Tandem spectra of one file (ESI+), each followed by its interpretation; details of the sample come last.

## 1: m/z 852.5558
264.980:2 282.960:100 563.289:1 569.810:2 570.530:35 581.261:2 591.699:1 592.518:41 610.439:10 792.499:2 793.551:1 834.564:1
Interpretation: Best ion formula, uncertain: C48H79NNaO10+. This ion alone may not settle the call. RT 15.7 min.

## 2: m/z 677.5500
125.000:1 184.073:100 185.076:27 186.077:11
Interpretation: Reads as inorganic or metal-containing ion. This scan alone may not settle the call. RT 15.8 min.

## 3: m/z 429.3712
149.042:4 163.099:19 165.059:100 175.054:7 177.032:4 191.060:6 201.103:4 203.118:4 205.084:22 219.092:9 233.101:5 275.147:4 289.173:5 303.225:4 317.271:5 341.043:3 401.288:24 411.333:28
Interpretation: The ion is C29H49O2+. This scan alone may not settle the call. Some main peaks are unassigned, so the spectrum may be mixed. RT 15.9 min.

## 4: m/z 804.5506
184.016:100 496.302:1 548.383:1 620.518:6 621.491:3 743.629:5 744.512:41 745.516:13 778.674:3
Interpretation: Best ion formula, uncertain: C46H79NO8P+. This scan alone may not settle the call. RT 16.9 min.

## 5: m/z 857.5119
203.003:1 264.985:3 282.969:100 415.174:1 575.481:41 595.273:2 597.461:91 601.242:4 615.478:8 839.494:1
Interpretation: Tentatively the lipid PI 34:2 (C43H79O13P, [M+Na]+). This scan alone may not settle the call. RT 15.3 min.

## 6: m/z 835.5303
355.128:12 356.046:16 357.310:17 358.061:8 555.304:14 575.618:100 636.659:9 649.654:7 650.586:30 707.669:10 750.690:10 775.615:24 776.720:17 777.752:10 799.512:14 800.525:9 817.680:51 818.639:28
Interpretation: Losses from the precursor: 2 H2O to 799.512. Best ion formula, uncertain: C48H76NaO10+. This scan alone may not settle the call. Some main peaks are unassigned, so the spectrum may be mixed. RT 15.3 min.

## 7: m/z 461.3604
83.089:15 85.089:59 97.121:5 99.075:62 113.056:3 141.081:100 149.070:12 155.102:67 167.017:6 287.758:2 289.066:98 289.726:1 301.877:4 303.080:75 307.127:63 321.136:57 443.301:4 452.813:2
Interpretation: Best ion formula, uncertain: C29H49O4+. This scan alone may not settle the call. Some main peaks are unassigned, so the spectrum may be mixed. RT 16.0 min.

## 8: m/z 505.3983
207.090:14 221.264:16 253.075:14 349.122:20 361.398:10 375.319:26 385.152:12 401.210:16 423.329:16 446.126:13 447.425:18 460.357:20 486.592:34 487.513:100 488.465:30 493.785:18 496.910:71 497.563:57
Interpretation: The ion is C30H53N2O4+. This scan alone may not settle the call. Some main peaks are unassigned, so the spectrum may be mixed. RT 16.1 min.

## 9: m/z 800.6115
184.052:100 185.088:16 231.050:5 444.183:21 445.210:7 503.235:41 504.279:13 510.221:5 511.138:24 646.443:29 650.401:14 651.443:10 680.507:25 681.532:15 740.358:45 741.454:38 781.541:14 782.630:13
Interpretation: Best ion formula, uncertain: C45H87NO8P+. This scan alone may not settle the call. RT 16.2 min.

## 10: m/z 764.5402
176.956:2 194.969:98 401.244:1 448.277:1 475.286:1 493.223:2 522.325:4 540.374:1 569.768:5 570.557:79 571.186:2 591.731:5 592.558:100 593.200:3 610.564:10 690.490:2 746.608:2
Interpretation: Tentatively the lipid PS 34:0 (C40H78NO10P, [M+H]+). This scan alone may not settle the call. RT 16.1 min.

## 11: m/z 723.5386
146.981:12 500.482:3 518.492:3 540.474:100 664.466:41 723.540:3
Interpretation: Losses from the precursor: C3H9N to 664.466. Main product ions: 664.466 C36H68NNaO6P+, 540.474 C34H63NNaO2+, 146.981 C2H5NaO4P+. Tentatively the lipid SM 34:2;O2 (C39H77N2O6P, [M+Na]+). RT 16.4 min.

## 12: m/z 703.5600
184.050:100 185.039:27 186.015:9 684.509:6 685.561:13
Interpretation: Candidate ion formulas, none certain: C40H80O7P+ 0.24. RT 16.4 min.

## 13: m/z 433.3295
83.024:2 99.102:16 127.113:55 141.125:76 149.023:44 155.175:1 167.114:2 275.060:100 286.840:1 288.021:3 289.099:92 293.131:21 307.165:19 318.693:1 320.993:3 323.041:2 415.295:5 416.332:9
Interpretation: Best ion formula, uncertain: C27H45O4+. This scan alone may not settle the call. Some main peaks are unassigned, so the spectrum may be mixed. RT 15.2 min.

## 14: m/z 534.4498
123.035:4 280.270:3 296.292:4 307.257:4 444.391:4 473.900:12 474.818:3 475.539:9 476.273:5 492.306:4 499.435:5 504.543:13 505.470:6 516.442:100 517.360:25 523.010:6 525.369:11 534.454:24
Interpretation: Likely formula C33H59NO4 ([M+H]+, ion C33H60NO4+). RT 15.5 min.

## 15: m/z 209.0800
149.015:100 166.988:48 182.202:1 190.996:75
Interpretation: Best ion formula, uncertain: C11H13O4+. Some main peaks are unassigned, so the spectrum may be mixed. RT 15.2 min.

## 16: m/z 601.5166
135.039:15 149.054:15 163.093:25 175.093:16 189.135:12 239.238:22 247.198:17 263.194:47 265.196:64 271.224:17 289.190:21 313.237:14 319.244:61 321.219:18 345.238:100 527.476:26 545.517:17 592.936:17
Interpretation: Best ion formula, uncertain: C39H69O4+. This scan alone may not settle the call. RT 15.8 min.

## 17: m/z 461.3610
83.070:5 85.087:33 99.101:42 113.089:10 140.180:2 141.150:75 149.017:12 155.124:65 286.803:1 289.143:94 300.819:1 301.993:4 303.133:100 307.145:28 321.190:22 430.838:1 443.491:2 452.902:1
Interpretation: Best ion formula, uncertain: C29H49O4+. This scan alone may not settle the call. Some main peaks are unassigned, so the spectrum may be mixed. RT 16.8 min.

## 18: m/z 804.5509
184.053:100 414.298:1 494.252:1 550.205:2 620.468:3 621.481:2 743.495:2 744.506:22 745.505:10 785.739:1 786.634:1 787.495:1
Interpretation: Likely formula C46H78NO8P ([M+H]+, ion C46H79NO8P+). Likely class: Glycerophospholipids. This scan alone may not settle the call. RT 16.5 min.

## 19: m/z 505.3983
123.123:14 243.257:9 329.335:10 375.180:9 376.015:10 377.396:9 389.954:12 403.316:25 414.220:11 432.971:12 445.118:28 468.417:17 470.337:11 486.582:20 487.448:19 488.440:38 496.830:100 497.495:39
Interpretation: Best ion formula, uncertain: C30H53N2O4+. This scan alone may not settle the call. Some main peaks are unassigned, so the spectrum may be mixed. RT 15.1 min.

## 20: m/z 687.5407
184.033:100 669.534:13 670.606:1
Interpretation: The ion is C38H76N2O6P+. This scan alone may not settle the call. Some main peaks are unassigned, so the spectrum may be mixed. RT 15.2 min.

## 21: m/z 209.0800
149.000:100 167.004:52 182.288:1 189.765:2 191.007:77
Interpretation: Best ion formula, uncertain: C11H13O4+. Some main peaks are unassigned, so the spectrum may be mixed. RT 15.3 min.

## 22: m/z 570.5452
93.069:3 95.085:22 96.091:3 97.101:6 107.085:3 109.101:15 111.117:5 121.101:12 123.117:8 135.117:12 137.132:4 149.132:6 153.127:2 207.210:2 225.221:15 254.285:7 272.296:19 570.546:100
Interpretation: Small ions: 121.101 C9H13+, 109.101 C8H13+, 95.085 C7H11+. RT 16.0 min.

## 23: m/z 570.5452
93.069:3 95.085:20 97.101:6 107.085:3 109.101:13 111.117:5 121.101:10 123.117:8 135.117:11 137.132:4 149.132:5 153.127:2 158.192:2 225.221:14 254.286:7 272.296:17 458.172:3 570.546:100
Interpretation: Small ions: 135.117 C10H15+, 109.101 C8H13+, 95.085 C7H11+. RT 15.6 min.

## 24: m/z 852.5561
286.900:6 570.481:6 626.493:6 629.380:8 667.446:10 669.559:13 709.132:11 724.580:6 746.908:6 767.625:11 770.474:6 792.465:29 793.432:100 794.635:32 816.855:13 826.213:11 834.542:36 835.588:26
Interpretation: Best ion formula, uncertain: C43H83NO13P+. This ion alone may not settle the call. Some main peaks are unassigned, so the spectrum may be mixed. RT 15.3 min.

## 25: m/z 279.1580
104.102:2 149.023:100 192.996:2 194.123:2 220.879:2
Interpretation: Likely formula C16H22O4 ([M+H]+, ion C16H23O4+). Likely class: Benzene and substituted derivatives. RT 15.9 min.
Possible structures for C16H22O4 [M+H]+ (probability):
- Dibutyl phthalate, CCCCOC(=O)c1ccccc1C(=O)OCCCC: 27%
- Diisobutyl phthalate, CC(C)COC(=O)c1ccccc1C(=O)OCC(C)C: 8%
- Octyl hydrogen phthalate, CCCCCCCCOC(=O)c1ccccc1C(=O)O: 7%
- not listed: 58%

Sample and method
Species: Homo sapiens
Mass spectrometer: LTQ Velos ETD
Study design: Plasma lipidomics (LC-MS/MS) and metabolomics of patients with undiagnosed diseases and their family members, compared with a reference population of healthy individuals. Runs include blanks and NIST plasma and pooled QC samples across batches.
Method: LC-MS/MS lipidomics, positive mode
Material: blood plasma
Clinical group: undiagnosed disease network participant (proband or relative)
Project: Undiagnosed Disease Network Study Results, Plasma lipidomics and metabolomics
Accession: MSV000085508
